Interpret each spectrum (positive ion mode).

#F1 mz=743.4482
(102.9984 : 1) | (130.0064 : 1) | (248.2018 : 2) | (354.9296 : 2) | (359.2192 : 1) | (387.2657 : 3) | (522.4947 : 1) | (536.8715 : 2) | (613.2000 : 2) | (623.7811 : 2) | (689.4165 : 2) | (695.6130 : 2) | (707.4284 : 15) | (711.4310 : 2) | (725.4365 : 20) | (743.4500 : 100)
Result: Unassigned. Eluted at 488 s.

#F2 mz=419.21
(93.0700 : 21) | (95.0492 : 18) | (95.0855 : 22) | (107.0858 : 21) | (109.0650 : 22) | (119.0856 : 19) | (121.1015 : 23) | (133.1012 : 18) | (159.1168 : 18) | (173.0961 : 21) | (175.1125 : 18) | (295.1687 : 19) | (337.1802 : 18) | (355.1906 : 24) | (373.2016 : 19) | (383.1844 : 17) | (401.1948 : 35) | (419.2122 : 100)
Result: By mass alone: 159.1168 C12H15+, 121.1015 C9H13+, 119.0856 C9H11+, 109.0650 C7H9O+, 107.0858 C8H11+, 95.0855 C7H11+, 95.0492 C6H7O+, 93.0700 C7H9+. Eluted at 447 s.

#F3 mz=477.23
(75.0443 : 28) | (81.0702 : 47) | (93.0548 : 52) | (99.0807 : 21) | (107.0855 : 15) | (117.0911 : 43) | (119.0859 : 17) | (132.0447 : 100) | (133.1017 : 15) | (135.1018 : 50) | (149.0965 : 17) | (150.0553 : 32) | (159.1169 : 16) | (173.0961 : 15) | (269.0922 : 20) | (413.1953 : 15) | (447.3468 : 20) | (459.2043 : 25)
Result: By mass alone: 159.1169 C12H15+, 149.0965 C10H13O+, 135.1018 C6H15O3+, 119.0859 C9H11+, 117.0911 C6H13O2+, 107.0855 C8H11+, 99.0807 C6H11O+, 93.0548 C3H9O3+, 81.0702 C6H9+, 75.0443 C3H7O2+. Eluted at 400 s.

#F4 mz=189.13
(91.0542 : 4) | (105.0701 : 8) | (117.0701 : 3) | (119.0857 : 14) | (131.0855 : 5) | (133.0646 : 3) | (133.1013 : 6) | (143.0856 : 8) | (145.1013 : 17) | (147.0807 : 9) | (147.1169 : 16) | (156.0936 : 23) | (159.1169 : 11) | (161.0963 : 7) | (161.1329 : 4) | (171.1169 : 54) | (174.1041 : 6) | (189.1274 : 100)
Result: No annotation. Eluted at 430 s.

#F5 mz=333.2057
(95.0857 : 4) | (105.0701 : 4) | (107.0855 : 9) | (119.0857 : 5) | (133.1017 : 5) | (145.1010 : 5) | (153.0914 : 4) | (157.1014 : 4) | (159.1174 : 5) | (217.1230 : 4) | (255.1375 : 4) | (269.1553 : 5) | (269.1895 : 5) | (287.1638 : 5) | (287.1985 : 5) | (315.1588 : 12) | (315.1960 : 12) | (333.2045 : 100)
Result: By mass alone: 159.1174 C12H15+, 153.0914 C9H13O2+, 119.0857 C9H11+, 107.0855 C8H11+, 105.0701 C8H9+, 95.0857 C7H11+. Eluted at 486 s.

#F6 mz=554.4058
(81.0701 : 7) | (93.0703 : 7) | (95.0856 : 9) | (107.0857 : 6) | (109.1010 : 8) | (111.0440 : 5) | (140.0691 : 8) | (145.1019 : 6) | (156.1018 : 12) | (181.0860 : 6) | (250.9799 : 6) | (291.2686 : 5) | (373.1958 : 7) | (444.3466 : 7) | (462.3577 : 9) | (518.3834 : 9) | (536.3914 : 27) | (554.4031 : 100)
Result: By mass alone: 156.1018 C8H14NO2+, 111.0440 C6H7O2+, 109.1010 C8H13+, 107.0857 C8H11+, 95.0856 C7H11+, 93.0703 C7H9+, 81.0701 C6H9+. Eluted at 468 s.

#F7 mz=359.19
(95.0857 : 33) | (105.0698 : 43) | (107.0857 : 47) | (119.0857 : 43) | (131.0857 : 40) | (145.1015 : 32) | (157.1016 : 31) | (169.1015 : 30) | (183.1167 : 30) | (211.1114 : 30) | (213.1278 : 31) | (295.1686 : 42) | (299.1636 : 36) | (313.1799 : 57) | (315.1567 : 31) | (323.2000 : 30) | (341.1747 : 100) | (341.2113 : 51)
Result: By mass alone: 169.1015 C13H13+, 131.0857 C10H11+, 119.0857 C9H11+, 107.0857 C8H11+, 105.0698 C8H9+, 95.0857 C7H11+. Eluted at 465 s.

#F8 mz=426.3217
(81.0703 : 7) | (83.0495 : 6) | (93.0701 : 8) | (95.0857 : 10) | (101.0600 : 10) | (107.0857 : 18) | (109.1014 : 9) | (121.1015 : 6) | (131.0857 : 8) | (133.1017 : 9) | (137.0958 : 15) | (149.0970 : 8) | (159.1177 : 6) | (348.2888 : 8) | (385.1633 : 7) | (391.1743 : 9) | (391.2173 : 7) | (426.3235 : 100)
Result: By mass alone: 137.0958 C9H13O+, 131.0857 C10H11+, 121.1015 C9H13+, 109.1014 C8H13+, 107.0857 C8H11+, 101.0600 C5H9O2+, 95.0857 C7H11+, 93.0701 C7H9+, 83.0495 C5H7O+, 81.0703 C6H9+. Eluted at 470 s.

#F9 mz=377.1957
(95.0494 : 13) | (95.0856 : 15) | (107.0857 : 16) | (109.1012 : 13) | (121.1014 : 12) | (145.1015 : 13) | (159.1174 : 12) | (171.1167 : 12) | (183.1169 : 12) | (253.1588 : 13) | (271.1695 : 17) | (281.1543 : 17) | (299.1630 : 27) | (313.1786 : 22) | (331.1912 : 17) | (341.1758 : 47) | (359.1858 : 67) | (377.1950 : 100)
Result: By mass alone: 171.1167 C13H15+, 159.1174 C12H15+, 121.1014 C9H13+, 109.1012 C8H13+, 107.0857 C8H11+, 95.0856 C7H11+, 95.0494 C6H7O+. Eluted at 504 s.

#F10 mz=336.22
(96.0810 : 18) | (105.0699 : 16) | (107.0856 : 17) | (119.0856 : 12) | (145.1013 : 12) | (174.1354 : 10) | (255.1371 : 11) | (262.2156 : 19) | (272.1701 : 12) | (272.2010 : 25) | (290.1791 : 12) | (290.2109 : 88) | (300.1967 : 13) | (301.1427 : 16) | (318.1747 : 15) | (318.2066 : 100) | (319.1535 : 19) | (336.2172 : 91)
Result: Likely calcium adduct ion: CaC18H34NO2+. (p = 0.54). Eluted at 406 s.

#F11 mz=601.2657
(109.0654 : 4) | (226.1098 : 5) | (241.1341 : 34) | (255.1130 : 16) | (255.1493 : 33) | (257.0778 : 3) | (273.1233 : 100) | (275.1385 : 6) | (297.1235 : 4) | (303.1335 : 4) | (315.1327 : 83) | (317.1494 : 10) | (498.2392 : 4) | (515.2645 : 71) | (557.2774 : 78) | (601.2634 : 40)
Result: No confident match or formula. Eluted at 487 s.

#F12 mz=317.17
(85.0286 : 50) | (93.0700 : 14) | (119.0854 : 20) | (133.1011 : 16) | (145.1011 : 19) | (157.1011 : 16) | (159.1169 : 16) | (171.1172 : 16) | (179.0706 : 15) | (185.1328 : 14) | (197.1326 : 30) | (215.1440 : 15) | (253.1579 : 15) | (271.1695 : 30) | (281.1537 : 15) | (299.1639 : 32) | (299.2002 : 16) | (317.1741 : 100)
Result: By mass alone: 171.1172 C13H15+, 159.1169 C12H15+, 119.0854 C9H11+, 93.0700 C7H9+, 85.0286 C4H5O2+. Eluted at 485 s.

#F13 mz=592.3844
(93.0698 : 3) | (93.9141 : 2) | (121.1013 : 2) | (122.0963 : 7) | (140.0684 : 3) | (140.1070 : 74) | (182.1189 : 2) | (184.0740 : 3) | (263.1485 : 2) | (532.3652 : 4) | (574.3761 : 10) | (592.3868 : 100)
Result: By mass alone: 140.1070 C8H14NO+, 122.0963 C8H12N+. Eluted at 419 s.

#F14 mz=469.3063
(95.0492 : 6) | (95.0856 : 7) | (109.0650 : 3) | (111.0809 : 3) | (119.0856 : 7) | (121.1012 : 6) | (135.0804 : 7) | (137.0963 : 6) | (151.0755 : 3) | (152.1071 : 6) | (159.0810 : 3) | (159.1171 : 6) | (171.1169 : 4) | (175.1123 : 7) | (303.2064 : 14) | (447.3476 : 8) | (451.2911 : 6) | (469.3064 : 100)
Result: By mass alone: 171.1169 C13H15+, 159.1171 C12H15+, 152.1071 C9H14NO+, 151.0755 C9H11O2+, 137.0963 C9H13O+, 135.0804 C9H11O+, 121.1012 C9H13+, 119.0856 C9H11+, 111.0809 C7H11O+, 109.0650 C7H9O+, 95.0856 C7H11+, 95.0492 C6H7O+. Eluted at 415 s.

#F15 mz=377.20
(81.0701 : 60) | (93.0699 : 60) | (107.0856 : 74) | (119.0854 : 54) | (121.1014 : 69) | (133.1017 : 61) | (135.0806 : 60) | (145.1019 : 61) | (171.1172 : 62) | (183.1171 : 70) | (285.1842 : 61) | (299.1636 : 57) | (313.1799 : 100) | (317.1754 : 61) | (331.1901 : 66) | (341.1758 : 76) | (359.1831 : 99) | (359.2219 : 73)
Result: By mass alone: 171.1172 C13H15+, 135.0806 C9H11O+, 121.1014 C9H13+, 119.0854 C9H11+, 107.0856 C8H11+, 93.0699 C7H9+, 81.0701 C6H9+. Eluted at 495 s.

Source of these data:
Source given for the study: environmental samples
Acquired on: Q Exactive
Preparation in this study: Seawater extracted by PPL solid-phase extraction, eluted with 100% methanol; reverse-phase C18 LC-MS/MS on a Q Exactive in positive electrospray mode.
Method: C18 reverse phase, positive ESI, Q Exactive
Latitude and longitude as deposited: 34.85 N, 121.47 W
Extract: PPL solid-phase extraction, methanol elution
Material: seawater dissolved organic matter
Dataset: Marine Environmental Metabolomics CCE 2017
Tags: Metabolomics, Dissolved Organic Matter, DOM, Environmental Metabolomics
